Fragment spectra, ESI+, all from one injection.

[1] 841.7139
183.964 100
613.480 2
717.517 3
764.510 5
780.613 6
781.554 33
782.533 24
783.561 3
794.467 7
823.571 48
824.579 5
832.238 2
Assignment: Best ion formula, uncertain: C49H98N2O6P+. This scan alone may not settle the call. Some main peaks are unassigned, so the spectrum may be mixed. Observed at 1460 s.

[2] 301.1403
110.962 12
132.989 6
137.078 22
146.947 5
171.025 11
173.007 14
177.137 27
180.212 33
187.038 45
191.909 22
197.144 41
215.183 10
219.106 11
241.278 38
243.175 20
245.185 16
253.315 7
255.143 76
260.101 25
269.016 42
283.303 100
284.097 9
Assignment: Best ion formula, uncertain: C16H22NaO4+. This scan alone may not settle the call. Some main peaks are unassigned, so the spectrum may be mixed. Observed at 1479 s.

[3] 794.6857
264.226 72
368.341 4
602.596 5
614.550 100
616.563 18
632.547 30 C36H74NO7+ loss of C12H18
Assignment: C48H92NO7+; most likely C48H93NO8 as [M+H-H2O]+. No structure assigned. This scan alone may not settle the call. Observed at 1462 s.

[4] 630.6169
252.269 13 C17H34N+
264.269 100 C18H34N+
282.279 20 C18H36NO+
Assignment: Tentatively the lipid Cer 42:2;O2 (C42H81NO3, [M+H-H2O]+). Observed at 1462 s.

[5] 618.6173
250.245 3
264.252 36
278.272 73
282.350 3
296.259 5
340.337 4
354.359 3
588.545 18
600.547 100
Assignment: Composition C41H80NO2+; not identified further. This scan alone may not settle the call. Some main peaks are unassigned, so the spectrum may be mixed. Observed at 1483 s.

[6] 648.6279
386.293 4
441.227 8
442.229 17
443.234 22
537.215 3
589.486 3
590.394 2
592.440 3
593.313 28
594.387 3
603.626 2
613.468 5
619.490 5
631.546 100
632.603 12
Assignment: Best ion formula, uncertain: C42H82NO3+. This scan alone may not settle the call. Some main peaks are unassigned, so the spectrum may be mixed. Observed at 1477 s.

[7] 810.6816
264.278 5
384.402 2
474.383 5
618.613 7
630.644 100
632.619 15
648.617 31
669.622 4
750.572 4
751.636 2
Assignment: Composition C48H92NO8+; not identified further. This scan alone may not settle the call. Observed at 1448 s.

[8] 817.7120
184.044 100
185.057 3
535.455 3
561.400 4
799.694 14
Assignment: Likely the lipid SM 42:0;O2 (C47H97N2O6P, [M+H]+). This scan alone may not settle the call. Observed at 1469 s.

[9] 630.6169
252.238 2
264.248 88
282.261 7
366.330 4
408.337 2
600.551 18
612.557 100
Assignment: Best ion formula, uncertain: C42H80NO2+. This scan alone may not settle the call. Some main peaks are unassigned, so the spectrum may be mixed. Observed at 1462 s.

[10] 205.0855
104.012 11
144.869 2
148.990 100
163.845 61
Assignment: Best ion formula, uncertain: C12H13O3+. This scan alone may not settle the call. Some main peaks are unassigned, so the spectrum may be mixed. Observed at 1480 s.

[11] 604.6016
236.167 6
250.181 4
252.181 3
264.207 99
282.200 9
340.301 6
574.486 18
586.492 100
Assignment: Best ion formula, uncertain: C40H78NO2+. This scan alone may not settle the call. Some main peaks are unassigned, so the spectrum may be mixed. Observed at 1464 s.

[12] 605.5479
93.070 5 C7H9+
95.085 44 C7H11+
97.101 23 C7H13+
107.085 5 C8H11+
109.101 35 C8H13+
111.117 12 C8H15+
121.101 18 C9H13+
123.117 17 C9H15+
135.117 19 C10H15+
137.132 8 C10H17+
149.133 10 C11H17+
151.148 6 C11H19+
163.148 4 C12H19+
165.164 4 C12H21+
247.242 9 C18H31+
252.269 5
264.269 40
265.269 22
267.268 8 C18H35O+
282.279 10
283.282 4
605.551 100 C39H73O4+ precursor
Assignment: C39H73O4+; most likely C39H74O5 as [M+H-H2O]+. No structure assigned. This scan alone may not settle the call. Observed at 1454 s.

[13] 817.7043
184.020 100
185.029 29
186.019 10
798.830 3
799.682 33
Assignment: Best ion formula, uncertain: C47H96N2O6P+. What was isolated is the M+2 isotope of that ion. Observed at 1450 s.

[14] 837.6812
146.982 10 C2H5NaO4P+
614.622 2
632.634 2
654.615 100 C42H81NNaO2+ loss of C5H14NO4P
778.608 52 C44H86NNaO6P+ loss of C3H9N
837.680 5 C47H95N2NaO6P+ precursor
Assignment: Likely the lipid SM 42:1;O2 (C47H95N2O6P, [M+Na]+). Observed at 1443 s.

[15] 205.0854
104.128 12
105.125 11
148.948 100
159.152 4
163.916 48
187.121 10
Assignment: Best ion formula, uncertain: C12H13O3+. Some main peaks are unassigned, so the spectrum may be mixed. Observed at 1458 s.

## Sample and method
Species: Homo sapiens
MS platform: LTQ Velos ETD
Study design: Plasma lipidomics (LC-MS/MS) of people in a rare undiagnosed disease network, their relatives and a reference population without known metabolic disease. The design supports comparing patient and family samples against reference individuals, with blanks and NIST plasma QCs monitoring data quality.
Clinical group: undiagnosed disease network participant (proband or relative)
Method: LC-MS/MS lipidomics positive mode
Material: blood plasma
Title: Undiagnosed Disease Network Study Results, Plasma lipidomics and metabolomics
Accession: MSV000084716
